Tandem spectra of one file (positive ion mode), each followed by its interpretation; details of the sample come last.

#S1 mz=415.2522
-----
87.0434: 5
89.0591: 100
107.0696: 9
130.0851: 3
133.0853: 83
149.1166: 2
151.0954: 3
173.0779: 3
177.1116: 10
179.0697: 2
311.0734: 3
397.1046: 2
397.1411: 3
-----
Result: Tentatively Nonaethylene glycol, OCCOCCOCCOCCOCCOCCOCCOCCOCCO (C18H38O10, [M+H]+). Estimated probability 0.59. It comes off at 3.5 min.
Candidates for C18H38O10 [M+H]+, with the chance of each: Nonaethylene glycol, OCCOCCOCCOCCOCCOCCOCCOCCOCCO: 59%; not listed: 41%
Peak assignments: m/z 87.0434 C4H7O2+; m/z 89.0591 C4H9O2+; m/z 107.0696 C4H11O3+; m/z 133.0853 C6H13O3+; m/z 177.1116 C8H17O4+

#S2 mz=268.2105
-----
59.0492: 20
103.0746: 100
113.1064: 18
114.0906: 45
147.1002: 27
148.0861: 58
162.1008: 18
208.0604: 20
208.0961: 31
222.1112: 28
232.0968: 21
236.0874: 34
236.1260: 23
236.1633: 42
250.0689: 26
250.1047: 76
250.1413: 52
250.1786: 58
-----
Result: By mass alone: 113.1064 C6H13N2+, 59.0492 C3H7O+. It comes off at 3.5 min.

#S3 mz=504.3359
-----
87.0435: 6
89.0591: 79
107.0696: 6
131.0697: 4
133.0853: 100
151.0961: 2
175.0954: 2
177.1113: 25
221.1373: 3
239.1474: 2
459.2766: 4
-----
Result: Tentatively CCOCCOCCOCCOCCOCCOCCOCCOCCOCCOCCO (C22H46O11, [M+NH4]+). Estimated probability 0.64. It comes off at 3.6 min.
Candidates for C22H46O11 [M+NH4]+, with the chance of each: CCOCCOCCOCCOCCOCCOCCOCCOCCOCCOCCO: 64%; OCCOCCOCCOCCOCCCCOCCOCCOCCOCCOCCO: 3%; not listed: 33%
Peak assignments: m/z 87.0435 C4H7O2+; m/z 89.0591 C4H9O2+; m/z 107.0696 C4H11O3+; m/z 133.0853 C6H13O3+; m/z 177.1113 C8H17O4+; m/z 459.2766 C20H43O11+ (loss of C2H7N)

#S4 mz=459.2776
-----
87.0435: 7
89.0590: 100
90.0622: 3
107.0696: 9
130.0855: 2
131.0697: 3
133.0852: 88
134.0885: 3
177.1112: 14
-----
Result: [M+H]+ of C20H42O11, probably decaethylene glycol, OCCOCCOCCOCCOCCOCCOCCOCCOCCOCCO. Likely class: Organooxygen compounds. Estimated probability 0.72. It comes off at 3.7 min.
Candidates for C20H42O11 [M+H]+, with the chance of each: decaethylene glycol, OCCOCCOCCOCCOCCOCCOCCOCCOCCOCCO: 72%; not listed: 28%
Peak assignments: m/z 87.0435 C4H7O2+; m/z 89.0590 C4H9O2+ from *CCOCCO; m/z 107.0696 C4H11O3+ from *OCCOCCO; m/z 133.0852 C6H13O3+ from *CCOCCOCCO; m/z 177.1112 C8H17O4+ from *CCOCCOCCOCCO

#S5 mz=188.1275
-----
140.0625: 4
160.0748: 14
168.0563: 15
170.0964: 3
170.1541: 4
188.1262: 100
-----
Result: Ion formula C9H18NO3+; adduct and structure open. A better scan would help confirm this. It comes off at 3.5 min.

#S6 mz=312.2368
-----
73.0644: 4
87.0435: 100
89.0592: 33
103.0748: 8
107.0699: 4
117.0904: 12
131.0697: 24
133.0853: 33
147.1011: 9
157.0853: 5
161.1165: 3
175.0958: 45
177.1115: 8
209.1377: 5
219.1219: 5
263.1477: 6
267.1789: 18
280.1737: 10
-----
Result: Ion C14H34NO6+, likely [M+NH4]+ of C14H30O6; structure open. Estimated probability 0.74. It comes off at 3.6 min.
Peak assignments: m/z 87.0435 C4H7O2+; m/z 89.0592 C4H9O2+; m/z 103.0748 C5H11O2+; m/z 117.0904 C6H13O2+ (loss of C8H21NO4); m/z 131.0697 C6H11O3+ (loss of C8H23NO3); m/z 133.0853 C6H13O3+ (loss of C8H21NO3); m/z 147.1011 C7H15O3+ (loss of C7H19NO3); m/z 157.0853 C8H13O3+ (loss of C6H21NO3); m/z 209.1377 C9H21O5+ (loss of C5H13NO); m/z 267.1789 C12H27O6+ (loss of C2H7N)

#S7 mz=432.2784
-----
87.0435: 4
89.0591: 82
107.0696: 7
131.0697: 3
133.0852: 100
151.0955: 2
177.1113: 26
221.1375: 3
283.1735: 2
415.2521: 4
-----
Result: [M+NH4]+ of C18H38O10, probably Nonaethylene glycol, OCCOCCOCCOCCOCCOCCOCCOCCOCCO. Estimated probability 0.88. It comes off at 3.4 min.
Candidates for C18H38O10 [M+NH4]+, with the chance of each: Nonaethylene glycol, OCCOCCOCCOCCOCCOCCOCCOCCOCCO: 88%; not listed: 12%
Peak assignments: m/z 87.0435 C4H7O2+; m/z 89.0591 C4H9O2+ from *CCOCCO; m/z 107.0696 C4H11O3+ from *OCCOCCO; m/z 133.0852 C6H13O3+ from *CCOCCOCCO; m/z 177.1113 C8H17O4+ from *CCOCCOCCOCCO; m/z 415.2521 C18H39O10+ (loss of NH3)

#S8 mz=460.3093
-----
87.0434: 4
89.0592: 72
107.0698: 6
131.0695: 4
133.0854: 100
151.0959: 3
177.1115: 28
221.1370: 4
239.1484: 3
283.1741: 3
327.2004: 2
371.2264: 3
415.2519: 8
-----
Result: Tentatively PEG-10EO, CCOCCOCCOCCOCCOCCOCCOCCOCCOCCO (C20H42O10, [M+NH4]+). Estimated probability 0.54. It comes off at 3.4 min.
Candidates for C20H42O10 [M+NH4]+, with the chance of each: PEG-10EO, CCOCCOCCOCCOCCOCCOCCOCCOCCOCCO: 54%; not listed: 46%
Peak assignments: m/z 87.0434 C4H7O2+; m/z 89.0592 C4H9O2+; m/z 107.0698 C4H11O3+; m/z 133.0854 C6H13O3+; m/z 177.1115 C8H17O4+; m/z 221.1370 C10H21O5+; m/z 415.2519 C18H39O10+ (loss of C2H7N)

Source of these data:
Source given for the study: environmental samples
Mass spectrometer: LTQ Orbitrap Elite
Sample: material: sea spray aerosol on filter
Study: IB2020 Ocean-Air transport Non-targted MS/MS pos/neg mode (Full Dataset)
